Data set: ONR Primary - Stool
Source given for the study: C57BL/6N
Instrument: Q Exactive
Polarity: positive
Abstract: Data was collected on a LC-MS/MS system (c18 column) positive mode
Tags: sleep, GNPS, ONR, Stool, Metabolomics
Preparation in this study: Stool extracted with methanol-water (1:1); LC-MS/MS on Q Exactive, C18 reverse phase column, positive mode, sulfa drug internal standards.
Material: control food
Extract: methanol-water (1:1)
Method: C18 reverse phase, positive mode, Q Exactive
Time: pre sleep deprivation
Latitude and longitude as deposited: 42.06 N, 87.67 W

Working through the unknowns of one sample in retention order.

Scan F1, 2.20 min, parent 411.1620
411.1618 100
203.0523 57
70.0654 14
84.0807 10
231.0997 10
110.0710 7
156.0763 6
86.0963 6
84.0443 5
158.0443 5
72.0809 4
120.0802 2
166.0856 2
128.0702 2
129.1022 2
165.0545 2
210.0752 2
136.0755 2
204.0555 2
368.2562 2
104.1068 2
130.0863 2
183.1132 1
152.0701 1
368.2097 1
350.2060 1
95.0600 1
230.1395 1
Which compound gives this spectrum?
Candidate ion formulas, none certain: C16H23N6O7+, score 0.32. Neutral losses: C6H12O6 to 231.0997. Fragments with one fitting formula: 156.0763 C6H10N3O2+, 110.0710 C5H8N3+, 86.0963 C5H12N+, 84.0807 C5H10N+, 84.0443 C4H6NO+, 72.0809 C4H10N+, 70.0654 C4H8N+. Often a marker: 84.0807 (lysine or pipecolate immonium), 70.0654 (proline immonium); isomers are possible.

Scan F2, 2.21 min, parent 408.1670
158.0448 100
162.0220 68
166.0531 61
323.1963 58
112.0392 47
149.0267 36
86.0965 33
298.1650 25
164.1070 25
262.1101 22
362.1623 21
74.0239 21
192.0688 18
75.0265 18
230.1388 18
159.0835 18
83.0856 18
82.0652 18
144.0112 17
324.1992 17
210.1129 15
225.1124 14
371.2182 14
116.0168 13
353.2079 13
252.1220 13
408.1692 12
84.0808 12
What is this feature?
Candidate ion formulas, none certain: C17H30NO8S+, score 0.11. Neutral losses: CH2O2 to 362.1623, C6H10O4 to 262.1101. Fragments with one fitting formula: 164.1070 C10H14NO+, 158.0448 C6H8NO4+, 112.0392 C5H6NO2+, 86.0965 C5H12N+, 84.0808 C5H10N+, 83.0856 C6H11+, 82.0652 C5H8N+, 74.0239 C2H4NO2+. Often a marker: 86.0965 (leucine or isoleucine immonium); isomers are possible.

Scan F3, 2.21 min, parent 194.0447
194.0447 100 C9H8NO4+ (precursor)
110.0600 73 C6H8NO+ loss of C3O3
95.0491 28 C6H7O+ loss of C3HNO3
166.0498 27 C8H8NO3+ loss of CO
149.0472 22 C8H7NO2+•
135.0439 20 C8H7O2+ loss of CHNO2
133.1010 11
151.0265 9 C7H5NO3+•
122.0600 8 C7H8NO+ loss of C2O3
95.0366 7
138.0549 6 C7H8NO2+ loss of C2O2
58.0655 6
166.0865 5
123.0441 5 C7H7O2+ loss of C2HNO2
177.0547 4
87.0442 4
165.0419 3
107.0365 3
108.0444 3 C6H6NO+ loss of C3H2O3
120.0442 3 C7H6NO+ loss of C2H2O3
91.0541 3
167.0582 3
150.0180 3
134.1046 2
65.0389 2
136.0755 2
135.0799 2
149.0705 2
Best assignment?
[M+H-H2O]+ of C9H9NO5; best candidate, uncertain: DIMBOA, COc1ccc2c(c1)OC(O)C(=O)N2O. Estimated probability 0.59.
Chance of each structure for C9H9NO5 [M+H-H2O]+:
- DIMBOA, COc1ccc2c(c1)OC(O)C(=O)N2O: 0.59
- none of these: 0.41

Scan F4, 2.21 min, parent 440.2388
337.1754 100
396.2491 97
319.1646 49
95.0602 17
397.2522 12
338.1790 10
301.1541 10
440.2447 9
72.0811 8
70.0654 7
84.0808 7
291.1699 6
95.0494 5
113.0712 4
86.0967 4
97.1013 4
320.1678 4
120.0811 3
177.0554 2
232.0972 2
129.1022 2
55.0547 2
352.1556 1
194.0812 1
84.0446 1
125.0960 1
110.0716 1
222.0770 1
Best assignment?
Candidate ion formulas, none certain: C21H34N3O7+, score 0.27. Neutral losses: CO2 to 396.2491. Fragments with one fitting formula: 95.0602 C5H7N2+, 84.0808 C5H10N+, 72.0811 C4H10N+, 70.0654 C4H8N+.

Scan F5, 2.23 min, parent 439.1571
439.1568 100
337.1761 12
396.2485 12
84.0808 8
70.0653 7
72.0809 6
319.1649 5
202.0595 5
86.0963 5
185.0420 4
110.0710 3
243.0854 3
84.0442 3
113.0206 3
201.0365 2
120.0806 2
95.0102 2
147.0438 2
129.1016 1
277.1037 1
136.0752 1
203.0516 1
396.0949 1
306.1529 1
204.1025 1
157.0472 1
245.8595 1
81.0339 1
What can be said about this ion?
Neutral losses: C6H10O5 to 277.1037. Fragments with one fitting formula: 136.0752 C8H10NO+, 120.0806 C8H10N+, 110.0710 C5H8N3+, 86.0963 C5H12N+, 84.0808 C5H10N+, 84.0442 C4H6NO+, 81.0339 C5H5O+, 72.0809 C4H10N+, 70.0653 C4H8N+. Often a marker: 110.0710 (histidine immonium), 86.0963 (leucine or isoleucine immonium), 84.0808 (lysine or pipecolate immonium); isomers are possible.

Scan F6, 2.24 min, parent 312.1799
167.0701 100 C9H11O3+ loss of C7H15NO2
87.0440 46 C4H7O2+
312.1798 31 C16H26NO5+ (precursor)
253.1067 14 C13H17O5+ loss of C3H9N
168.0737 5
133.0316 4
84.0809 2
188.0705 1
181.0971 1
146.0600 1
126.0548 1
Best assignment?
C16H26NO5+; most likely C16H26NO5 as [M]+. No structure assigned. Estimated probability 0.75.

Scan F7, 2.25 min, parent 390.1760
204.0501 100 C7H10NO6+ loss of C10H18O3
158.0447 97 C6H8NO4+
186.0395 71 C7H8NO5+
84.0444 35 C4H6NO+
156.0654 30 C7H10NO3+
114.0548 24 C5H8NO2+
344.1702 23 C16H26NO7+ loss of CH2O2
86.0963 17 C5H12N+
68.0497 17 C4H6N+
84.0808 17 C5H10N+
390.1776 13 C17H28NO9+ (precursor)
110.0598 13 C6H8NO+
112.0393 12 C5H6NO2+
140.0340 10 C6H6NO3+
128.0701 10 C6H10NO2+
357.1056 8
72.0810 8 C4H10N+
323.1953 7
70.0654 7 C4H8N+
280.1544 6 C15H22NO4+ loss of C2H6O5
130.0495 6 C5H8NO3+
125.0961 6 C8H13O+
174.0759 5 C7H12NO4+
97.1010 5 C7H13+
189.1114 5 C9H17O4+
262.1429 5 C15H20NO3+ loss of C2H8O6
129.1017 3
313.1164 3
What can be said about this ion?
Ion formula probably C17H28NO9+. Estimated probability 0.52.

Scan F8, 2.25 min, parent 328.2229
70.0653 100 C4H8N+
89.0597 41
183.1491 34 C10H19N2O+ loss of C6H11NO3
215.1393 30 C10H19N2O3+ loss of C6H11NO
229.1544 27 C11H21N2O3+ loss of C5H9NO
86.0964 25 C5H12N+
133.0859 17
211.1443 14 C11H19N2O2+ loss of C5H11NO2
72.0810 11 C4H10N+
84.0807 7 C5H10N+
87.0440 5 C4H7O2+
235.1075 5
197.1283 5 C10H17N2O2+ loss of C6H13NO2
149.0709 4 C8H9N2O+ loss of C8H21NO3
269.1306 4
169.1335 4 C9H17N2O+ loss of C7H13NO3
177.1119 4
116.0707 2
133.0313 2
243.0789 2
74.0602 2
90.0629 2
110.0712 1
225.1584 1
243.1700 1
120.0805 1
85.0284 1
126.0555 1
Identity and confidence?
[M+H]+ of C16H29N3O4; a weak lead is Ile-Pro-Val, CCC(C)C(N)C(=O)N1CCCC1C(=O)NC(C(=O)O)C(C)C or something close to it. Estimated probability 0.52.
Chance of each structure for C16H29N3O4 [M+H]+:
- Diprotin B, CC(C)CC(NC(=O)C1CCCN1C(=O)C(N)C(C)C)C(=O)O: 0.18
- CCC(C)C(NC(=O)C1CCCN1C(=O)C(N)C(C)C)C(=O)O: 0.12
- Ile-Pro-Val, CCC(C)C(N)C(=O)N1CCCC1C(=O)NC(C(=O)O)C(C)C: 0.11
- Leu-Pro-Val, CC(C)CC(N)C(=O)N1CCCC1C(=O)NC(C(=O)O)C(C)C: 0.04
- none of these: 0.55

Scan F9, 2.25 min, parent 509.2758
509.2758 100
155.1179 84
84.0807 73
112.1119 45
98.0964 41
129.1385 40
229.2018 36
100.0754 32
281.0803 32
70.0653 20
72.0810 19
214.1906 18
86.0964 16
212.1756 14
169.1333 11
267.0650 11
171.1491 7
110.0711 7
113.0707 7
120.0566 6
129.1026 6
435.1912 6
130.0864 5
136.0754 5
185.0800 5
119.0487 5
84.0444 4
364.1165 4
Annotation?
Candidate ion formulas, none certain: C28H37N4O5+, score 0.09. Fragments with one fitting formula: 171.1491 C9H19N2O+, 169.1333 C9H17N2O+, 155.1179 C8H15N2O+, 136.0754 C8H10NO+, 130.0864 C6H12NO2+, 129.1385 C7H17N2+, 129.1026 C6H13N2O+, 113.0707 C5H9N2O+, 112.1119 C7H14N+, 110.0711 C5H8N3+, 100.0754 C5H10NO+, 98.0964 C6H12N+, 86.0964 C5H12N+, 84.0807 C5H10N+, 84.0444 C4H6NO+, 72.0810 C4H10N+, 70.0653 C4H8N+. Often a marker: 86.0964 (leucine or isoleucine immonium), 84.0807 (lysine or pipecolate immonium), 70.0653 (proline immonium); isomers are possible.

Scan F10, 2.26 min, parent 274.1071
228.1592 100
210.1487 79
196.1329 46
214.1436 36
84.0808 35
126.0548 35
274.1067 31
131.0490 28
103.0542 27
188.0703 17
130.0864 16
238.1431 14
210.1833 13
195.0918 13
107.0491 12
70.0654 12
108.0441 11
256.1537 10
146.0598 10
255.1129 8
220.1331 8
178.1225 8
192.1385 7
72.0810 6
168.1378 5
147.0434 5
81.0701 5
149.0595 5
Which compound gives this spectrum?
Ion formula probably C15H16NO4+.

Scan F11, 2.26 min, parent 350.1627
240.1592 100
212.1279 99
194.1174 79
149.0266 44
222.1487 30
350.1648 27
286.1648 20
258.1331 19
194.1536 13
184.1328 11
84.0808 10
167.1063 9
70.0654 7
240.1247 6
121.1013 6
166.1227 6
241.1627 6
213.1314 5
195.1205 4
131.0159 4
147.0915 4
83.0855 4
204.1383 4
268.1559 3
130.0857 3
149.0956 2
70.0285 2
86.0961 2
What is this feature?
Candidate ion formulas, none certain: C15H28NO6S+, score 0.84; C17H25N3O3P+, score 0.09. Top candidate: [M+H]+ of C15H27NO6S. Assuming C15H28NO6S+: fragment formulas: 286.1648 C14H24NO5+, 258.1331 C12H20NO5+, 240.1592 C13H22NO3+, 222.1487 C13H20NO2+, 212.1279 C11H18NO3+, 194.1536 C12H20NO+, 194.1174 C11H16NO2+, 184.1328 C10H18NO2+, 167.1063 C10H15O2+, 166.1227 C10H16NO+, 149.0266 C5H9O3S+, 131.0159 C5H7O2S+, 121.1013 C9H13+, 84.0808 C5H10N+, 70.0654 C4H8N+.

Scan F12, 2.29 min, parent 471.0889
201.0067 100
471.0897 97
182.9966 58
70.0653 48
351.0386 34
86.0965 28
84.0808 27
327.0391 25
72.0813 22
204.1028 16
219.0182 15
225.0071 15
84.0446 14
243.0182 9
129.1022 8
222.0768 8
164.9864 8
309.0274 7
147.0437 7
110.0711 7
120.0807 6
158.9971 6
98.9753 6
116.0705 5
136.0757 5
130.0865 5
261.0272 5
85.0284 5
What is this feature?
Fragments with one fitting formula: 136.0757 C8H10NO+, 129.1022 C6H13N2O+, 120.0807 C8H10N+, 116.0705 C5H10NO2+, 110.0711 C5H8N3+, 86.0965 C5H12N+, 84.0808 C5H10N+, 84.0446 C4H6NO+, 72.0813 C4H10N+, 70.0653 C4H8N+. Often a marker: 86.0965 (leucine or isoleucine immonium), 84.0808 (lysine or pipecolate immonium), 70.0653 (proline immonium); isomers are possible.

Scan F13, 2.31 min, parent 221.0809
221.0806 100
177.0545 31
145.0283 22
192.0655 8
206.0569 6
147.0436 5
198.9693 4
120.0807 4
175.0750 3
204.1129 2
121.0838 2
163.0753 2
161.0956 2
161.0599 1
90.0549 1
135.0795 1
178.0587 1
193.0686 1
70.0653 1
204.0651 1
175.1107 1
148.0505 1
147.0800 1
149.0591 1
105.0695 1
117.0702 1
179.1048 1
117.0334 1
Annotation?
Candidate ion formulas, none certain: C12H13O4+, score 0.90. Assuming C12H13O4+: fragment formulas: 177.0545 C10H9O3+, 175.0750 C11H11O2+, 163.0753 C10H11O2+, 161.0599 C10H9O2+, 147.0436 C9H7O2+, 145.0283 C9H5O2+, 135.0795 C9H11O+. Neutral losses: CH2O2 to 175.0750.

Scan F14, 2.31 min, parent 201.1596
201.1591 100 C10H21N2O2+ (precursor)
154.1590 66
86.0965 37 C5H12N+ loss of C5H9NO2
183.1492 27 C10H19N2O+ loss of H2O
105.0699 25 C8H9+ loss of C2H12N2O2
165.1387 21 C10H17N2+ loss of 2 H2O
69.0702 14 C5H9+ loss of C5H12N2O2
155.1634 10
184.1695 9
139.1111 8 C9H15O+ loss of CH6N2O
154.1231 7 C9H16NO+ loss of CH5NO
84.0809 7 C5H10N+ loss of C5H11NO2
70.0654 7 C4H8N+ loss of C6H13NO2
139.1224 5 C8H15N2+ loss of C2H6O2
138.1273 5 C9H16N+ loss of CH5NO2
116.0343 5
106.0730 4
81.0450 4 C4H5N2+ loss of C6H16O2
98.0234 4 C4H4NO2+ loss of C6H17N
95.0852 3 C7H11+ loss of C3H10N2O2
79.0542 3 C6H7+ loss of C4H14N2O2
184.0959 3
99.0802 3 C6H11O+ loss of C4H10N2O
156.1378 3
166.0858 3
93.0696 3
112.1115 2
71.0855 2
What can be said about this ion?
Ion formula C10H21N2O2+; adduct and structure open. Estimated probability 0.92.

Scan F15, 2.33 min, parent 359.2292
72.0811 100 C4H10N+
117.1022 29 C5H13N2O+
228.1342 24 C10H18N3O3+ loss of C6H13NO2
242.1499 13 C11H20N3O3+ loss of C5H11NO2
211.1077 12 C10H15N2O3+ loss of C6H16N2O2
86.0965 12 C5H12N+
194.0811 7 C10H12NO3+ loss of C6H19N3O2
243.1336 7 C11H19N2O4+ loss of C5H12N2O
197.1287 5 C10H17N2O2+ loss of C6H14N2O3
132.1019 5 C6H14NO2+
260.1603 4 C11H22N3O4+ loss of C5H9NO
84.0809 4
55.0547 4
84.0444 3
70.0655 3
359.2247 3 C16H31N4O5+ (precursor)
73.0842 2
200.1394 2
83.0605 2
152.0709 2
143.1178 2
101.0710 2
167.1074 1
129.1022 1
229.1376 1
341.2084 1
129.0650 1
196.1460 1
Identity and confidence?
[M+H]+ of C16H30N4O5; a weak lead is Val-Gln-Ile, CCC(C)C(NC(=O)C(CCC(N)=O)NC(=O)C(N)C(C)C)C(=O)O or something close to it. Likely class: Carboxylic acids and derivatives. Estimated probability 0.51.
Chance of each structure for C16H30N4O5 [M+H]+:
- Val-Gln-Ile, CCC(C)C(NC(=O)C(CCC(N)=O)NC(=O)C(N)C(C)C)C(=O)O: 0.16
- Val-Gln-Leu, CC(C)CC(NC(=O)C(CCC(N)=O)NC(=O)C(N)C(C)C)C(=O)O: 0.13
- none of these: 0.71

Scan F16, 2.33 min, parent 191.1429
191.1427 100 C13H19O+ (precursor)
146.0600 40
173.1324 37 C13H17+ loss of H2O
131.0855 33 C10H11+ loss of C3H8O
145.1011 20 C11H13+ loss of C2H6O
149.0960 14 C10H13O+ loss of C3H6
121.1010 13 C9H13+ loss of C4H6O
135.0803 12 C9H11O+ loss of C4H8
107.0854 11 C8H11+ loss of C5H8O
133.1012 10 C10H13+ loss of C3H6O
119.0854 10 C9H11+ loss of C4H8O
95.0854 10 C7H11+ loss of C6H8O
163.1118 9 C11H15O+ loss of C2H4
105.0699 8 C8H9+ loss of C5H10O
149.1322 8 C11H17+ loss of C2H2O
69.0338 7 C4H5O+ loss of C9H14
147.1169 7 C11H15+ loss of C2H4O
158.1091 7 C12H14+•
163.0749 7
109.0650 7 C7H9O+ loss of C6H10
106.0650 7
121.0647 6 C8H9O+ loss of C5H10
69.0702 6 C5H9+ loss of C8H10O
93.0697 6 C7H9+ loss of C6H10O
135.1167 5 C10H15+ loss of C3H4O
91.0546 5 C7H7+ loss of C6H12O
81.0700 5 C6H9+ loss of C7H10O
117.0696 5 C9H9+ loss of C4H10O
What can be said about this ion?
Ion formula C13H19O+; adduct and structure open. Estimated probability 1.00.

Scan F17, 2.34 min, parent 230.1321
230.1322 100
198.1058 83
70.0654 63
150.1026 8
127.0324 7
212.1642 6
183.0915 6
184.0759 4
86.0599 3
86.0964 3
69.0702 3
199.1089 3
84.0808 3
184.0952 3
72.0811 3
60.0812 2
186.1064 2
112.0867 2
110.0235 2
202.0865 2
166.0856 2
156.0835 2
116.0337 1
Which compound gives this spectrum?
Candidate ion formulas, none certain: C10H20N3OS+, score 0.13. Neutral losses: CH4O to 198.1058. Fragments with one fitting formula: 70.0654 C4H8N+. Often a marker: 70.0654 (proline immonium); isomers are possible.

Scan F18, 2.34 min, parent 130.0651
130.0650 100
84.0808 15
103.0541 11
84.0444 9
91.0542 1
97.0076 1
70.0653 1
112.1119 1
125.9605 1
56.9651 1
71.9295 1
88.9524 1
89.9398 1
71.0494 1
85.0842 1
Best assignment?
Ion formula C9H8N+; adduct and structure open.

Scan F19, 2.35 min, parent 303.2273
72.0810 100 C4H10N+
188.0704 87
205.0971 61
118.0498 43 C4H8NO3+ loss of C11H23NO
84.0808 43 C5H10N+
229.1908 27 C12H25N2O2+ loss of C3H6O2
130.0862 26 C6H12NO2+ loss of C9H19NO2
303.2280 26 C15H31N2O4+ (precursor)
243.1702 18 C12H23N2O3+ loss of C3H8O
159.0914 14 C10H11N2+ loss of C5H20O4
86.0964 13 C5H12N+
136.0618 12
146.0602 10 C9H8NO+ loss of C6H23NO3
70.0654 9 C4H8N+
287.1401 8
144.0812 8 C10H10N+ loss of C5H21NO4
55.0547 7 C4H7+
72.0447 7 C3H6NO+
285.1237 7
130.0654 7 C9H8N+ loss of C6H23NO4
100.1120 7 C6H14N+
174.1492 7 C9H20NO2+ loss of C6H11NO2
244.1550 6 C12H22NO4+ loss of C3H9N
132.0805 6 C9H10N+ loss of C6H21NO4
144.1017 5 C7H14NO2+ loss of C8H17NO2
151.0389 4
86.0600 4
127.0867 3
What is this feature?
Ion formula probably C15H31N2O4+. A better scan would help confirm this. Estimated probability 0.65.
